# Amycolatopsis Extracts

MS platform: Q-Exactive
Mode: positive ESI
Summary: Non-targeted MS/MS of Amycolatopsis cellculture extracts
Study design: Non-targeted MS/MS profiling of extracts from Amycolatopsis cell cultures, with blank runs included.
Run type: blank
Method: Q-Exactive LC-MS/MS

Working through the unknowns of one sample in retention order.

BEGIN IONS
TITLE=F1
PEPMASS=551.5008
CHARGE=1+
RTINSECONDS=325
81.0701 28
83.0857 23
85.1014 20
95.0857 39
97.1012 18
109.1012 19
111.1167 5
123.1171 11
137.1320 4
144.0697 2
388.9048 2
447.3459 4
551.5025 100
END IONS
Ion formula probably C35H67O4+. Class: Glycerolipids. (p = 0.70).
Peaks: 81.0701 = C6H9+ | 83.0857 = C6H11+ | 85.1014 = C6H13+ | 95.0857 = C7H11+ | 97.1012 = C7H13+ | 109.1012 = C8H13+ | 111.1167 = C8H15+ | 123.1171 = C9H15+ | 137.1320 = C10H17+ | 551.5025 = C35H67O4+ (precursor)

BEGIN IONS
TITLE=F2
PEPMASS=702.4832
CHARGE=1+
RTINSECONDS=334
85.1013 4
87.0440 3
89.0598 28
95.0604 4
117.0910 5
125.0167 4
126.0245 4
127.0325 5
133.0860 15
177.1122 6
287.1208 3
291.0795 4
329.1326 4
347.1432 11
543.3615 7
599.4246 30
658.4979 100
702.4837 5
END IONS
Ion formula probably C37H68NO11+. This scan alone may not settle the call.

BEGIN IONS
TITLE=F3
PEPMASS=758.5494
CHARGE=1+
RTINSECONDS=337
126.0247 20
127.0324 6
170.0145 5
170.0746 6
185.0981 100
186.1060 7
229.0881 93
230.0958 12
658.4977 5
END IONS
Formula candidates: C45H77NO6P+ (98% of fragment height). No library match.

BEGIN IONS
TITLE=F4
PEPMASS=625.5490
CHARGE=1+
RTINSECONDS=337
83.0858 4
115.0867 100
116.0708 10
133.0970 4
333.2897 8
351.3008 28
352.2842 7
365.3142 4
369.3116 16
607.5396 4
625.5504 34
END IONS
[M+H]+ of C37H72N2O5; a weak lead is CCCCCCCCCCCCCCCC(=O)OC(CCCCCCCCCCCCC)CC(=O)NC(CCCN)C(=O)O or something close to it. Class: Carboxylic acids and derivatives. (p = 0.52).
Chance of each structure for C37H72N2O5 [M+H]+: CCCCCCCCCCCCCCCC(=O)OC(CCCCCCCCCCCCC)CC(=O)NC(CCCN)C(=O)O 0.42 | CCCCCCCCCCCCCCCC(=O)OC(CCCCCCCC)CCCCCCC(=O)NC(CCCN)C(=O)O 0.04 | not listed 0.54
Peaks: 115.0867 = C5H11N2O+ | 116.0708 = C5H10NO2+ | 333.2897 = C21H37N2O+ | 351.3008 = C21H39N2O2+ | 352.2842 = C21H38NO3+ | 369.3116 = C21H41N2O3+ | 607.5396 = C37H71N2O4+ | 625.5504 = C37H73N2O5+ (precursor)

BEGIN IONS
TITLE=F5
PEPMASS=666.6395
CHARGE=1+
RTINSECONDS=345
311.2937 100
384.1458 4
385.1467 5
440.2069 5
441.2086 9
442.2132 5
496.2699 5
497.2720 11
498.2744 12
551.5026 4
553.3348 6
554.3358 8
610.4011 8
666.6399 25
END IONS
Ion formula probably C42H84NO4+. (p = 0.66).
Chance of each structure for C42H84NO4 [M]+: dimethylbis[2-(octadecanoyloxy)ethyl]azanium, CCCCCCCCCCCCCCCCCC(=O)OCC[N+](C)(C)CCOC(=O)CCCCCCCCCCCCCCCCC 0.36 | not listed 0.64
Peaks: 311.2937 = C20H39O2+ | 551.5026 = C35H67O4+ | 666.6399 = C42H84NO4+ (precursor)

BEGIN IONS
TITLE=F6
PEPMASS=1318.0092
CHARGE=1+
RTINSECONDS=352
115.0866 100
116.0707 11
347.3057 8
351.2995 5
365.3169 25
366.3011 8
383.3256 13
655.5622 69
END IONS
By mass alone: 116.0707 C5H10NO2+, 115.0866 C5H11N2O+. No confident formula. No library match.

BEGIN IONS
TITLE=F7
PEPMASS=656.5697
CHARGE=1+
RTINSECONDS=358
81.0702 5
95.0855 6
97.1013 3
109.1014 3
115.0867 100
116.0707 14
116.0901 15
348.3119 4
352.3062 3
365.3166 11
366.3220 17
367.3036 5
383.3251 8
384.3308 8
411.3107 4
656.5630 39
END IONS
Likely formula C38H74N2O6 ([M+H]+, ion C38H75N2O6+). What was isolated is the M+1 isotope of that ion. (p = 0.78)

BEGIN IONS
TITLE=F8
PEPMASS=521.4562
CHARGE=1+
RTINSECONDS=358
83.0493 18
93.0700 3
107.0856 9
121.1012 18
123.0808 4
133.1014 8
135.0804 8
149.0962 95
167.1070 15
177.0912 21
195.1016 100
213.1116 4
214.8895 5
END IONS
Ion formula probably C33H61O4+. (p = 0.65).
Peaks: 83.0493 = C5H7O+ | 107.0856 = C8H11+ | 121.1012 = C9H13+ | 133.1014 = C10H13+ | 135.0804 = C9H11O+ | 149.0962 = C10H13O+ | 167.1070 = C10H15O2+ | 177.0912 = C11H13O2+ | 195.1016 = C11H15O3+
